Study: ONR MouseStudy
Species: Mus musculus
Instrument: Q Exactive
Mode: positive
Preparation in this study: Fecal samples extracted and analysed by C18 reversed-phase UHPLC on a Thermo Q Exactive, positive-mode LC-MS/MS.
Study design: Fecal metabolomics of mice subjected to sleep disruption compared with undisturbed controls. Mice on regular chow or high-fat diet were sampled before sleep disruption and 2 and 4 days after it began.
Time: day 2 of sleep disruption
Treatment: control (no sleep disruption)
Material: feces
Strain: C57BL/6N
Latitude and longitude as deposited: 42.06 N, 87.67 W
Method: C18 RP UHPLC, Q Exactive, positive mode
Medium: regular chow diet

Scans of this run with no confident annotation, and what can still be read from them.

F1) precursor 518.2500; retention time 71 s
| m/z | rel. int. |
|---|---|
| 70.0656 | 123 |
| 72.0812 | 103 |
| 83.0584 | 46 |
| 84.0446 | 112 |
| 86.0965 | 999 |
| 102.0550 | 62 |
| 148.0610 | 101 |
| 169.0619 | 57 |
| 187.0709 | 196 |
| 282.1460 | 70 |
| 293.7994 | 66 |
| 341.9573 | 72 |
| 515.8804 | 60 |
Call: By mass alone: 102.0550 C4H8NO2+, 86.0965 C5H12N+, 84.0446 C4H6NO+, 72.0812 C4H10N+, 70.0656 C4H8N+.

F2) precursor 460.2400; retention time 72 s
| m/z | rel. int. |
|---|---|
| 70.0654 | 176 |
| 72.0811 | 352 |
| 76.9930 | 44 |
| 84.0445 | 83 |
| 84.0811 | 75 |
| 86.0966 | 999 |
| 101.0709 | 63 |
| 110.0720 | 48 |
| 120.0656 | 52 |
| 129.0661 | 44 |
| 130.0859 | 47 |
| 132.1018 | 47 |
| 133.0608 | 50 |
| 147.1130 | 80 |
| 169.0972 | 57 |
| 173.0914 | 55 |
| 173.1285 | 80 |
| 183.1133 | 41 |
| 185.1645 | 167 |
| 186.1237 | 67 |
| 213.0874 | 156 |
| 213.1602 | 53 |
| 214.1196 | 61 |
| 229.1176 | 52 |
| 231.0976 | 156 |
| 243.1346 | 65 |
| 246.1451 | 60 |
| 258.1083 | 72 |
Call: Ion C19H34N5O8+, likely [M+H]+ of C19H33N5O8; structure open. (p = 0.81).
Peaks: 258.1083 C10H16N3O5+ | 246.1451 C10H20N3O4+ | 243.1346 C11H19N2O4+ | 231.0976 C9H15N2O5+ | 229.1176 C10H17N2O4+ | 214.1196 C9H16N3O3+ | 213.1602 C11H21N2O2+ | 213.0874 C9H13N2O4+ | 186.1237 C8H16N3O2+ | 185.1645 C10H21N2O+ | 183.1133 C9H15N2O2+ | 173.1285 C8H17N2O2+ | 173.0914 C7H13N2O3+ | 169.0972 C8H13N2O2+ | 147.1130 C6H15N2O2+ | 133.0608 C4H9N2O3+ | 132.1018 C6H14NO2+ | 130.0859 C6H12NO2+ | 129.0661 C5H9N2O2+ | 120.0656 C4H10NO3+ | 110.0720 C5H8N3+ | 101.0709 C4H9N2O+ | 86.0966 C5H12N+ | 84.0811 C5H10N+ | 84.0445 C4H6NO+ | 72.0811 C4H10N+ | 70.0654 C4H8N+

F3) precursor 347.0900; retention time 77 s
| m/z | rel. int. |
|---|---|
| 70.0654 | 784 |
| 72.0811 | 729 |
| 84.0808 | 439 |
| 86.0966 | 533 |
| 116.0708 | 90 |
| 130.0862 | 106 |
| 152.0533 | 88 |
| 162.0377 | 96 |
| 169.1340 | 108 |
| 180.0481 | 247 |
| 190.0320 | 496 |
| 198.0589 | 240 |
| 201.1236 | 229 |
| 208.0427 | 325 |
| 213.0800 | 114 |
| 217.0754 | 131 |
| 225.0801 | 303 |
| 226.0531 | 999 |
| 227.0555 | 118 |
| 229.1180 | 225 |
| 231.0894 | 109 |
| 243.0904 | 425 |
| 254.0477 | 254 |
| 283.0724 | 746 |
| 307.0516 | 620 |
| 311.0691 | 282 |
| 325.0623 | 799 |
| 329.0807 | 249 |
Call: Neutral losses: H2O to 329.0807, 2 H2O to 311.0691. By mass alone: 116.0708 C5H10NO2+, 86.0966 C5H12N+, 84.0808 C5H10N+, 72.0811 C4H10N+, 70.0654 C4H8N+.
